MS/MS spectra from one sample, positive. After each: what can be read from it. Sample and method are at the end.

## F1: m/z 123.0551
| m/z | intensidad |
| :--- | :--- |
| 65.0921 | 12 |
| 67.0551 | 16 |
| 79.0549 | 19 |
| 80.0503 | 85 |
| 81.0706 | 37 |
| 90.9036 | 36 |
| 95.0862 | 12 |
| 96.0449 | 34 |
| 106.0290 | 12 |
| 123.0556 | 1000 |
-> Neutral losses: NH3 to 106.0290, HCN to 96.0449, HNCO to 80.0503. Fragment formulas: 106.0290 C6H4NO+, 96.0449 C5H6NO+, 80.0503 C5H6N+, 67.0551 C5H7+. Likely Nicotinamide, NC(=O)c1cccnc1 (C6H6N2O, [M+H]+). Class: Pyridines and derivatives. RT 13.4 min. Energy setting: 30.
Structure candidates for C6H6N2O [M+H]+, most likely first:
- 0.88 Nicotinamide, NC(=O)c1cccnc1
- 0.06 Isonicotinamide, NC(=O)c1ccncc1
- 0.06 something else

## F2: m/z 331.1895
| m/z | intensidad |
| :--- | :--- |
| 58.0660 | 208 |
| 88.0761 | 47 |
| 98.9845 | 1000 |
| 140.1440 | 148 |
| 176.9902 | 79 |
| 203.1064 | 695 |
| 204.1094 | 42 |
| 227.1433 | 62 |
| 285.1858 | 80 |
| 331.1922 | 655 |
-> Peaks explained: 285.1858 C19H25O2+, 203.1064 C13H15O2+. Composition C20H27O4+; not identified further. Some main peaks are unassigned, so the spectrum may be mixed. The spectrum may be mixed. RT 13.4 min. Energy setting: 30.

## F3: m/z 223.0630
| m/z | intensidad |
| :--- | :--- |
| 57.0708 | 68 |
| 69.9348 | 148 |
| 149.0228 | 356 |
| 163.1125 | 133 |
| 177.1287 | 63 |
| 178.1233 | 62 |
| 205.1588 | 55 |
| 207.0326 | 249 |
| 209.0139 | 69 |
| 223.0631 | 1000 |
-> Reads as calcium adduct ion (CaC5H16N4OCl+). RT 13.4 min. Energy setting: 30.

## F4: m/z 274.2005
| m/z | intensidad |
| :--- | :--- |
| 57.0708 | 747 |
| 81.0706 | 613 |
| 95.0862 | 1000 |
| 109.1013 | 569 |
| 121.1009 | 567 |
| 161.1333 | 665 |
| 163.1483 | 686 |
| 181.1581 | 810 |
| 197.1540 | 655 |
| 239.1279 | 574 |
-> Fragments: 197.1540 C12H21O2+, 163.1483 C12H19+, 161.1333 C12H17+, 95.0862 C7H11+, 81.0706 C6H9+, 57.0708 C4H9+. C14H28NO4+; most likely C14H24O4 as [M+NH4]+. No structure assigned. RT 13.4 min. Energy setting: 30.

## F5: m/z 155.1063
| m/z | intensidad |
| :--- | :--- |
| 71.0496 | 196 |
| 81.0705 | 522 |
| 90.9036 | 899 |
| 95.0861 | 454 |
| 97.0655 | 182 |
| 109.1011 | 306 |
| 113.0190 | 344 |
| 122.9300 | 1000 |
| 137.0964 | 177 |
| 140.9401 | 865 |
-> Neutral losses: H2O to 137.0964, CH2O2 to 109.1011, C2H4O2 to 95.0861. C9H15O2+; most likely C9H14O2 as [M+H]+. No structure assigned. Some main peaks are unassigned, so the spectrum may be mixed. RT 13.4 min. Energy setting: 30.

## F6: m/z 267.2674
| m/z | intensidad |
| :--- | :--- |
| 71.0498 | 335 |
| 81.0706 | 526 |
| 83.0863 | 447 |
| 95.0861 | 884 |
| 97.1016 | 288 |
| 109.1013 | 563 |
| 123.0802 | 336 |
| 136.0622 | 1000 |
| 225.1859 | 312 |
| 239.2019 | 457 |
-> Assigned ions: 109.1013 C8H13+, 95.0861 C7H11+, 83.0863 C6H11+, 81.0706 C6H9+. C18H35O+; most likely C18H34O as [M+H]+. No structure assigned. Class: Fatty Acyls. RT 13.4 min. Energy setting: 30.

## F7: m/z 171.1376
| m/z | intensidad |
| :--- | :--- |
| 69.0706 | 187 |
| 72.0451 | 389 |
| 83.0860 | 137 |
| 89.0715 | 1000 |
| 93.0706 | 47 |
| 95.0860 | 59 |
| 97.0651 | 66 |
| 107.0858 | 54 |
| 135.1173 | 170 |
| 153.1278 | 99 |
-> Neutral losses: 2 H2O to 135.1173. Fragments: 135.1173 C10H15+, 69.0706 C5H9+. C10H19O2+; most likely C10H18O2 as [M+H]+. No structure assigned. RT 13.5 min. Energy setting: 30.

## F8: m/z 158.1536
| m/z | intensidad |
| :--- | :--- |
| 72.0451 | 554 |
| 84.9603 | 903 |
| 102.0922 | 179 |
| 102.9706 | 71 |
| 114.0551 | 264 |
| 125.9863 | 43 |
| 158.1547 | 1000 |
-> Neutral losses: C4H8 to 102.0922. Assigned ions: 102.0922 C5H12NO+, 72.0451 C3H6NO+. C9H20NO+; most likely C9H19NO as [M+H]+. No structure assigned. RT 13.5 min. Energy setting: 30.

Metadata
Organism: Homo sapiens
Acquired on: Agilent 6545 QTOF
Material: breast cancer cells
Genotype: KDM2B knockdown (shKDM2B)
Strain: MDA-MB-231
Extract: 80% methanol
Sample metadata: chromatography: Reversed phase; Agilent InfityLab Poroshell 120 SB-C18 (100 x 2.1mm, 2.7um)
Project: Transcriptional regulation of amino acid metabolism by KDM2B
